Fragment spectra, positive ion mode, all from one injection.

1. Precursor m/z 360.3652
- picco 119.0860 int. 100 (C9H11+)
- picco 117.0707 int. 18 (C9H9+)
- picco 120.0883 int. 13
- picco 104.0624 int. 3
- picco 240.2658 int. 3
- picco 115.0561 int. 3
- picco 118.0737 int. 1
- picco 103.0525 int. 1
- picco 119.1622 int. 1
- picco 123.0770 int. 1
- picco 131.0871 int. 1
Assignment: Tentatively (4-ethylphenyl)methyl-dimethyl-tetradecylazanium, CCCCCCCCCCCCCC[N+](C)(C)Cc1ccc(CC)cc1 or a related isomer (C25H46N, [M]+). Likely class: Benzene and substituted derivatives. Confidence 0.59. Eluted at 34.9 min.
Candidates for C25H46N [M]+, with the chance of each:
- (4-ethylphenyl)methyl-dimethyl-tetradecylazanium, CCCCCCCCCCCCCC[N+](C)(C)Cc1ccc(CC)cc1 59%
- none of these 41%

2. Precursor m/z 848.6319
- picco 117.0912 int. 100 (C6H13O2+)
- picco 105.0709 int. 74 (C8H9+)
- picco 133.0868 int. 29 (C6H13O3+)
- picco 175.1331 int. 24 (C9H19O3+)
- picco 146.9839 int. 19
- picco 225.1286 int. 14 (C16H17O+)
- picco 147.0827 int. 12
- picco 177.1214 int. 10
- picco 115.0774 int. 9
- picco 118.0928 int. 8
- picco 121.0623 int. 8
- picco 101.0976 int. 8
- picco 233.1774 int. 6
- picco 131.0822 int. 5
- picco 373.2085 int. 5 (C15H33O10+)
- picco 599.5073 int. 4
- picco 106.0731 int. 4
- picco 249.1319 int. 4
Assignment: [M+NH4]+ of C42H86O15; best candidate, uncertain: CC(O)COC(C)COC(C)COC(C)COC(C)COC(C)COC(C)COC(C)COC(C)COC(C)COC(C)COC(C)COC(C)COC(C)CO. Likely class: Organooxygen compounds. Confidence 0.68. Eluted at 35.3 min.
Candidates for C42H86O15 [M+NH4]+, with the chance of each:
- CC(O)COC(C)COC(C)COC(C)COC(C)COC(C)COC(C)COC(C)COC(C)COC(C)COC(C)COC(C)COC(C)COC(C)CO 68%
- OCCCOCCCOCCCOCCCOCCCOCCCOCCCOCCCOCCCOCCCOCCCOCCCOCCCOCCCO 5%
- none of these 27%

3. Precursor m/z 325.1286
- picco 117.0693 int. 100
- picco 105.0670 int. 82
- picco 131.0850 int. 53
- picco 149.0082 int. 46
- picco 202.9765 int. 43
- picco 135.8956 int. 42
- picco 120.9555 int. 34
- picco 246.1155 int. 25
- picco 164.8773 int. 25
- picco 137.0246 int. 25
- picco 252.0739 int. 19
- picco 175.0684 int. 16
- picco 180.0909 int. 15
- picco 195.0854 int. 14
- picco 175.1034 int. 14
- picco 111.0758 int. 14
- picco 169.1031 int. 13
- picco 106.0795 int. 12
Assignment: Best ion formula, uncertain: C16H21O7+. Some main peaks are unassigned, so the spectrum may be mixed. Eluted at 37.7 min.

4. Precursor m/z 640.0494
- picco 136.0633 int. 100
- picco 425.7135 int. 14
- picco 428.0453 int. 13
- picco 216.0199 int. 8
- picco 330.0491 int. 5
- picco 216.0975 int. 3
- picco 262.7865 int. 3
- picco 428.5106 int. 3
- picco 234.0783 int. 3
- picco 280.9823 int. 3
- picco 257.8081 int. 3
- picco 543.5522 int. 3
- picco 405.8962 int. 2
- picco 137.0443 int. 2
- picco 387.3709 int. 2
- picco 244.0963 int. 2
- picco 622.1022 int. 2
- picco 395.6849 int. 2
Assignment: Best ion formula, uncertain: C15H25N5O17P3+. Likely class: Purine nucleotides. Confidence 0.82. Eluted at 40.2 min.
Candidates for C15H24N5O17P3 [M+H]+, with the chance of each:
- Nc1ncnc2c1ncn2C1OC(COP(=O)(O)OP(=O)(O)OCC(O)C(O)C(O)C=O)C(O)C1OP(=O)(O)O 15%
- ADP-ribose 1''-phosphate, Nc1ncnc2c1ncn2C1OC(COP(=O)(O)OP(=O)(O)OCC2OC(OP(=O)(O)O)C(O)C2O)C(O)C1O 4%
- none of these 81%

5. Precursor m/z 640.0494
- picco 136.0621 int. 100 (C5H6N5+)
- picco 163.0519 int. 19 (C6H12O3P+)
- picco 507.9874 int. 7
- picco 111.1085 int. 4
- picco 381.3445 int. 3
- picco 231.8067 int. 3
- picco 186.8177 int. 3
- picco 267.8941 int. 3
- picco 472.3660 int. 3
- picco 498.3433 int. 3
- picco 153.1605 int. 3
- picco 502.8260 int. 3
- picco 302.3601 int. 3
- picco 302.8182 int. 3
- picco 441.7439 int. 2
- picco 196.9522 int. 2
- picco 238.1524 int. 2
- picco 262.8619 int. 2
Assignment: Tentatively Nc1ncnc2c1ncn2C1OC(COP(=O)(O)OP(=O)(O)OCC(O)C(O)C(O)C=O)C(O)C1OP(=O)(O)O or a related isomer (C15H24N5O17P3, [M+H]+). Likely class: Purine nucleotides. This scan alone may not settle the call. Confidence 0.51. Eluted at 40.6 min.
Candidates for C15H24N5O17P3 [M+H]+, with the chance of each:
- Nc1ncnc2c1ncn2C1OC(COP(=O)(O)OP(=O)(O)OCC(O)C(O)C(O)C=O)C(O)C1OP(=O)(O)O 11%
- Nc1ncnc2c1ncn2C1OC(COP(=O)(O)OP(=O)(O)OCC2OC(O)C(O)C2O)C(O)C1OP(=O)(O)O 4%
- ADP-ribose 2'-phosphate, Nc1ncnc2c1ncn2C1OC(COP(=O)(O)OP(=O)(O)OC2OC(CO)C(O)C2O)C(O)C1OP(=O)(O)O 3%
- none of these 82%

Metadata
Listed for the study as a whole: mouse, rat, dog, Homo sapiens
Acquired on: 6530 QTOF
Sample: material: liver microsomes; time: 4 hours
Study: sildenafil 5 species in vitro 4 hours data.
Tags: sildeanfil, meatoblism, 5 speicis
